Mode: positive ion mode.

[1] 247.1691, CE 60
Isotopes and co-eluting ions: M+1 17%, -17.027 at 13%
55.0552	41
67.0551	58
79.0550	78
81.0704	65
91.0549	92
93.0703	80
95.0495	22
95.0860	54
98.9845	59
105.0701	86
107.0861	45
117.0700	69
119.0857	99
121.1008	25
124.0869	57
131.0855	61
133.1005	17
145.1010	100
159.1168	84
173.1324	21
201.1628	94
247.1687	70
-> The ion at 124.0869 would be the monomer if this is a proton-bound dimer. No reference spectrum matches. No formula scored well. By mass alone: 119.0857 C9H11+, 117.0700 C9H9+, 107.0861 C8H11+, 105.0701 C8H9+, 95.0860 C7H11+, 95.0495 C6H7O+, 93.0703 C7H9+, 91.0549 C7H7+, 81.0704 C6H9+, 79.0550 C6H7+. Often a marker: 91.0549 (benzyl or tropylium); isomers are possible. tR 9.0 min.

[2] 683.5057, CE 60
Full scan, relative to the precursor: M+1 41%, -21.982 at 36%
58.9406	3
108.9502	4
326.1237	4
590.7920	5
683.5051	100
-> Reads as inorganic or metal-containing ion. tR 7.8 min.

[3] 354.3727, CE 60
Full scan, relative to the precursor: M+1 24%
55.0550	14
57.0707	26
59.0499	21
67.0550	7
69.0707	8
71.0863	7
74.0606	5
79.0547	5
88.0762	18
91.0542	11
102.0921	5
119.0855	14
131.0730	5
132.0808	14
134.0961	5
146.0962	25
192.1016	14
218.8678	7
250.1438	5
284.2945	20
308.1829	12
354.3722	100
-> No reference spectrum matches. No formula scored well. By mass alone: 132.0808 C9H10N+, 102.0921 C5H12NO+, 91.0542 C7H7+, 88.0762 C4H10NO+, 79.0547 C6H7+, 74.0606 C3H8NO+, 71.0863 C5H11+. Often a marker: 91.0542 (benzyl or tropylium); isomers are possible. tR 11.2 min.

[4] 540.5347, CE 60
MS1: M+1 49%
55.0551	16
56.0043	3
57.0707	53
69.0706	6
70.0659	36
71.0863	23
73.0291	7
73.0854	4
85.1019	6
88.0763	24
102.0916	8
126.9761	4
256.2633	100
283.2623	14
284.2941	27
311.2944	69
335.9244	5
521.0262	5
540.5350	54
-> Composition C34H70NO3+; not identified further. tR 10.7 min.

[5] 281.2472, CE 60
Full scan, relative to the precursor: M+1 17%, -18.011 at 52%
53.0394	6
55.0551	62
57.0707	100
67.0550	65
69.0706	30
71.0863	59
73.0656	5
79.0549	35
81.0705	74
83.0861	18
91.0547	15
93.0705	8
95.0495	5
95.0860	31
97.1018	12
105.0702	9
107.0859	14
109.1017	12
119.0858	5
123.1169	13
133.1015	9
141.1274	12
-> Composition C18H33O2+; not identified further. Class: Fatty Acyls. tR 11.5 min.
Assigned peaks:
141.1274 C9H17O+
133.1015 C10H13+
123.1169 C9H15+
119.0858 C9H11+
109.1017 C8H13+
107.0859 C8H11+
105.0702 C8H9+
97.1018 C7H13+
95.0860 C7H11+
95.0495 C6H7O+
93.0705 C7H9+
91.0547 C7H7+
83.0861 C6H11+
81.0705 C6H9+
79.0549 C6H7+
73.0656 C4H9O+
71.0863 C5H11+
69.0706 C5H9+
67.0550 C5H7+
57.0707 C4H9+
55.0551 C4H7+
53.0394 C4H5+

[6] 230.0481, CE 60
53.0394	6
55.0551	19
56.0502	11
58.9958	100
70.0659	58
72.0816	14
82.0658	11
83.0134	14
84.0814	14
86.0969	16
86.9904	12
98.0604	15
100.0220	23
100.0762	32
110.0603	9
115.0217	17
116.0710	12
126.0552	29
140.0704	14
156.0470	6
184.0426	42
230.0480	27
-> Best ion formula, uncertain: C9H12NO4S+. tR 3.2 min.
Assigned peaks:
230.0480 C9H12NO4S+ precursor
184.0426 C8H10NO2S+
140.0704 C7H10NO2+
126.0552 C6H8NO2+
116.0710 C5H10NO2+
115.0217 C5H7OS+
110.0603 C6H8NO+
100.0762 C5H10NO+
100.0220 C4H6NS+
98.0604 C5H8NO+
86.9904 C3H3OS+
84.0814 C5H10N+
83.0134 C4H3O2+
82.0658 C5H8N+
70.0659 C4H8N+
58.9958 C2H3S+
56.0502 C3H6N+
55.0551 C4H7+
53.0394 C4H5+

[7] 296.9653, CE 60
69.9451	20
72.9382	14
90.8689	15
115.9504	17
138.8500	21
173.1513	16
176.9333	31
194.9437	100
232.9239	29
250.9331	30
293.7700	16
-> Reads as inorganic or metal-containing ion. tR 1.3 min.

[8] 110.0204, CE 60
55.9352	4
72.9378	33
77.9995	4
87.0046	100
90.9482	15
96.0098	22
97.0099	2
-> Probably not a sample metabolite as such: magnesium adduct ion, MgC2H4N3O+. tR 3.3 min.

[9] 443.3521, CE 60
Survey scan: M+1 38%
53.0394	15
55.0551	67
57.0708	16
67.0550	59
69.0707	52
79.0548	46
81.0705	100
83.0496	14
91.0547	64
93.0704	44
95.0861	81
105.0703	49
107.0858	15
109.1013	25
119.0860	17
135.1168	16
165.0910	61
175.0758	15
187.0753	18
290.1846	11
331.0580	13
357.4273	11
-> Likely formula C29H46O3 ([M+H]+, ion C29H47O3+). tR 12.3 min.
Assigned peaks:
187.0753 C12H11O2+
175.0758 C11H11O2+
165.0910 C10H13O2+
135.1168 C10H15+
119.0860 C9H11+
109.1013 C8H13+
107.0858 C8H11+
105.0703 C8H9+
95.0861 C7H11+
93.0704 C7H9+
91.0547 C7H7+
83.0496 C5H7O+
81.0705 C6H9+
79.0548 C6H7+
69.0707 C5H9+
67.0550 C5H7+
57.0708 C4H9+
55.0551 C4H7+
53.0394 C4H5+

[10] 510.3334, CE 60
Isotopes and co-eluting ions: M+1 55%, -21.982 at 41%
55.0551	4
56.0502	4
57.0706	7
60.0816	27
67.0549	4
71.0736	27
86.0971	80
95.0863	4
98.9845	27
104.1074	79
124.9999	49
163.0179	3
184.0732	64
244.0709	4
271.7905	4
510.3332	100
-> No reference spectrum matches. No formula scored well. By mass alone: 104.1074 C5H14NO+, 86.0971 C5H12N+, 67.0549 C5H7+. Often a marker: 104.1074 (choline); isomers are possible. tR 8.8 min.

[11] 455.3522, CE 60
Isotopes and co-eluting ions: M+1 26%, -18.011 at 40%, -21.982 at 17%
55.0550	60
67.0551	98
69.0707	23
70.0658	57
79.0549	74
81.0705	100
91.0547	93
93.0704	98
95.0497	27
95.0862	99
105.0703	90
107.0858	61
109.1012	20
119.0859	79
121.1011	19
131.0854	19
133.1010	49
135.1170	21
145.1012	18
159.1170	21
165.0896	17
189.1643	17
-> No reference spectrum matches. No formula scored well. By mass alone: 159.1170 C12H15+, 135.1170 C10H15+, 119.0859 C9H11+, 109.1012 C8H13+, 107.0858 C8H11+, 105.0703 C8H9+, 95.0862 C7H11+, 95.0497 C6H7O+, 93.0704 C7H9+, 91.0547 C7H7+, 81.0705 C6H9+, 79.0549 C6H7+, 70.0658 C4H8N+. Often a marker: 91.0547 (benzyl or tropylium), 70.0658 (proline immonium); isomers are possible. tR 9.0 min.

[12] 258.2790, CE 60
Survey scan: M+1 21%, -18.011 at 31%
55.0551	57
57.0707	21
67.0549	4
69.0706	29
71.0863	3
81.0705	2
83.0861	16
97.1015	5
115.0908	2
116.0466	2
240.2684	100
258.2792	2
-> Composition C16H36NO+; not identified further. tR 5.9 min.
Assigned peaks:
258.2792 C16H36NO+ precursor
97.1015 C7H13+
83.0861 C6H11+
69.0706 C5H9+
57.0707 C4H9+
55.0551 C4H7+

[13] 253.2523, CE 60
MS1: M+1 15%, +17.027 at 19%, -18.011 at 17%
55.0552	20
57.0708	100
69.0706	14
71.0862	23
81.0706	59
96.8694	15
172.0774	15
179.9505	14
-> Tentatively FA 17:0, CCCCCCCCCCCCCCCCC(=O)O or a related isomer (C17H34O2, [M+H-H2O]+). Class: Fatty Acyls. tR 11.5 min.
Structure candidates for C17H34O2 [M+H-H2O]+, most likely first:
FA 17:0, CCCCCCCCCCCCCCCCC(=O)O (61%)
Methyl hexadecanoate, CCCCCCCCCCCCCCCC(=O)OC (3%)
something else (36%)
Assigned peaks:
81.0706 C6H9+
71.0862 C5H11+
69.0706 C5H9+
57.0708 C4H9+
55.0552 C4H7+

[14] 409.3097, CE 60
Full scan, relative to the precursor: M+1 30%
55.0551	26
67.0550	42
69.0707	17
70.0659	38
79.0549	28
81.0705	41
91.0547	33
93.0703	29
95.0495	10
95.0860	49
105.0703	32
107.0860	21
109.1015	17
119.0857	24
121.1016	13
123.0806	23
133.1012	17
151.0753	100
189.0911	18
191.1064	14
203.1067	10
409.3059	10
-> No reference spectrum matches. No formula scored well. By mass alone: 123.0806 C8H11O+, 121.1016 C9H13+, 119.0857 C9H11+, 109.1015 C8H13+, 107.0860 C8H11+, 105.0703 C8H9+, 95.0860 C7H11+, 95.0495 C6H7O+, 93.0703 C7H9+, 91.0547 C7H7+, 81.0705 C6H9+, 79.0549 C6H7+, 70.0659 C4H8N+, 67.0550 C5H7+. Often a marker: 91.0547 (benzyl or tropylium), 70.0659 (proline immonium); isomers are possible. tR 10.8 min.

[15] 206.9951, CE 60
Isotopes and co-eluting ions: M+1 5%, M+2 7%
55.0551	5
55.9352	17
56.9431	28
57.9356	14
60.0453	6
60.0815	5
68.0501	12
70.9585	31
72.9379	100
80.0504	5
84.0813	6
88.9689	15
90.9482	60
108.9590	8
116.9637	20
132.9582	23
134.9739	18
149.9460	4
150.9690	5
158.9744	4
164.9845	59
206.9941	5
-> Reads as inorganic or metal-containing ion. tR 1.7 min.

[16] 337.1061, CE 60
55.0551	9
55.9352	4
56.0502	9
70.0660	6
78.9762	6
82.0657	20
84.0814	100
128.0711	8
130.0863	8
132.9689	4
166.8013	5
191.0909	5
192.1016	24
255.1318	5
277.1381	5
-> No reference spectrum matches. Ranked ion formulas (unconfirmed): C15H18ClN4O3+ (score 0.10, explains 50%). By mass alone: 128.0711 C6H10NO2+, 84.0814 C5H10N+, 82.0657 C5H8N+. Often a marker: 84.0814 (lysine or pipecolate immonium); isomers are possible. tR 1.9 min.

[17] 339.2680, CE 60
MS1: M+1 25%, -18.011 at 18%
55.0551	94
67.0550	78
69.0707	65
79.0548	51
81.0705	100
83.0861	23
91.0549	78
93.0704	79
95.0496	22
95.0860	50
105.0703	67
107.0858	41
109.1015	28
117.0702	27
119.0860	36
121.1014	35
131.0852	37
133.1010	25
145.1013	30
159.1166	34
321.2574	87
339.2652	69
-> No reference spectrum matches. No formula scored well. By mass alone: 145.1013 C11H13+, 121.1014 C9H13+, 119.0860 C9H11+, 117.0702 C9H9+, 109.1015 C8H13+, 107.0858 C8H11+, 105.0703 C8H9+, 95.0860 C7H11+, 95.0496 C6H7O+, 93.0704 C7H9+, 91.0549 C7H7+, 83.0861 C6H11+, 81.0705 C6H9+, 79.0548 C6H7+, 67.0550 C5H7+. Often a marker: 91.0549 (benzyl or tropylium); isomers are possible. tR 7.9 min.

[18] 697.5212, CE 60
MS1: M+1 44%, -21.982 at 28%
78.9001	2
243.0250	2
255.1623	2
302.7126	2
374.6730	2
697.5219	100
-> Reads as inorganic or metal-containing ion. tR 9.4 min.

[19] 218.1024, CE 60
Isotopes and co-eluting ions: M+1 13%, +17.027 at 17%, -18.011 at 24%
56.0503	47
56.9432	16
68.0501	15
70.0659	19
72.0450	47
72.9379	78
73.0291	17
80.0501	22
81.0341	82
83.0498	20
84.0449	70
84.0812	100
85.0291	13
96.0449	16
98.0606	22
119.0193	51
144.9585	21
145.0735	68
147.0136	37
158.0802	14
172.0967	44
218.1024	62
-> Best ion formula, uncertain: C9H16NO5+. tR 1.7 min.
Structure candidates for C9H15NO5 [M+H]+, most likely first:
COC1OC2CN3CC3OC2C(O)C1O (20%)
COC1OC2C(O)COC2C1NC(C)=O (6%)
CC(=O)NC1COC(C2CO2)C(O)C1O (3%)
something else (71%)
Assigned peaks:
218.1024 C9H16NO5+ precursor
172.0967 C8H14NO3+
98.0606 C5H8NO+
96.0449 C5H6NO+
85.0291 C4H5O2+
84.0812 C5H10N+
84.0449 C4H6NO+
83.0498 C5H7O+
81.0341 C5H5O+
80.0501 C5H6N+
73.0291 C3H5O2+
72.0450 C3H6NO+
70.0659 C4H8N+
68.0501 C4H6N+
56.0503 C3H6N+

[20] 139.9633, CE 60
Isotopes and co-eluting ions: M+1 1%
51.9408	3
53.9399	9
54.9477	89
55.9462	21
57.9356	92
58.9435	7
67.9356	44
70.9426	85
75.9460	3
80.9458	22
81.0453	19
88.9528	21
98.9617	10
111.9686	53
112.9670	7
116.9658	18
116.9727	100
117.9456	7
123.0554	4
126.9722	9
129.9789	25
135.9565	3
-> Reads as inorganic or metal-containing ion. tR 2.4 min.

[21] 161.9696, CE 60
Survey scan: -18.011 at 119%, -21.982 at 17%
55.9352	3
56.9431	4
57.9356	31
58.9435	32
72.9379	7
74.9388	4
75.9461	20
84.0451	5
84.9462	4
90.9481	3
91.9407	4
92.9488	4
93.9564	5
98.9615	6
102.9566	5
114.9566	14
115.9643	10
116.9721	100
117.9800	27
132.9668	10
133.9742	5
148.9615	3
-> Reads as inorganic or metal-containing ion. tR 2.2 min.

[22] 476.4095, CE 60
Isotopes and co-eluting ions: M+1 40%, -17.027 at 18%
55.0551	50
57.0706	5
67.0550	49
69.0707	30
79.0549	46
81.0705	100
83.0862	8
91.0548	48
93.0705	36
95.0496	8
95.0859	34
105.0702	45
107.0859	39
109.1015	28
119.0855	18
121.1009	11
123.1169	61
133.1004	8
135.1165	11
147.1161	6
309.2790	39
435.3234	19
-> Likely formula C30H50O3 ([M+NH4]+, ion C30H54NO3+). tR 12.2 min.
Assigned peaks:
135.1165 C10H15+
123.1169 C9H15+
121.1009 C9H13+
119.0855 C9H11+
109.1015 C8H13+
107.0859 C8H11+
105.0702 C8H9+
95.0859 C7H11+
95.0496 C6H7O+
93.0705 C7H9+
91.0548 C7H7+
83.0862 C6H11+
81.0705 C6H9+
79.0549 C6H7+
69.0707 C5H9+
67.0550 C5H7+
57.0706 C4H9+
55.0551 C4H7+

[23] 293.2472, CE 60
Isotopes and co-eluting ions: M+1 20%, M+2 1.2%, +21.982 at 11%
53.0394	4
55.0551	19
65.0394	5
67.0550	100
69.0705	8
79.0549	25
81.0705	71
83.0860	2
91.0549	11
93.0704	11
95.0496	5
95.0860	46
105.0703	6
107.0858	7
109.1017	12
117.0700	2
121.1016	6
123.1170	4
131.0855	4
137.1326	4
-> A weak lead: FA 18:3 methyl ester, C19H32O2, [M+H]+. tR 8.3 min.
Assigned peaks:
123.1170 C9H15+
121.1016 C9H13+
109.1017 C8H13+
107.0858 C8H11+
105.0703 C8H9+
95.0860 C7H11+
95.0496 C6H7O+
93.0704 C7H9+
91.0549 C7H7+
81.0705 C6H9+
79.0549 C6H7+
69.0705 C5H9+
67.0550 C5H7+
65.0394 C5H5+
55.0551 C4H7+
53.0394 C4H5+

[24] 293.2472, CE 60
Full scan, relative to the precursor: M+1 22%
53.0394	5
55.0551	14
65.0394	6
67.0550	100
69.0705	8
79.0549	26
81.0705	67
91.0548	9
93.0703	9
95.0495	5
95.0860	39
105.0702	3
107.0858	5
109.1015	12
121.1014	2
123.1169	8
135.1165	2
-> A weak lead: FA 18:3 methyl ester, C19H32O2, [M+H]+. tR 12.1 min.
Assigned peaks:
123.1169 C9H15+
109.1015 C8H13+
107.0858 C8H11+
95.0860 C7H11+
95.0495 C6H7O+
93.0703 C7H9+
91.0548 C7H7+
81.0705 C6H9+
79.0549 C6H7+
69.0705 C5H9+
67.0550 C5H7+
65.0394 C5H5+
55.0551 C4H7+
53.0394 C4H5+

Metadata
Organism or sample type: Rattus norvegicus
Mass spectrometer: Thermo Q Exactive Orbitrap
Dose: 100 mg/kg body weight
Health: CCl4-induced liver fibrosis
Time: 2 weeks
Material: feces
Run details: sample source: Sily; chromatography: Reversed phase; ACQUITY UPLC HSS T3 (100 x 2.1mm, 1.8um)
Study: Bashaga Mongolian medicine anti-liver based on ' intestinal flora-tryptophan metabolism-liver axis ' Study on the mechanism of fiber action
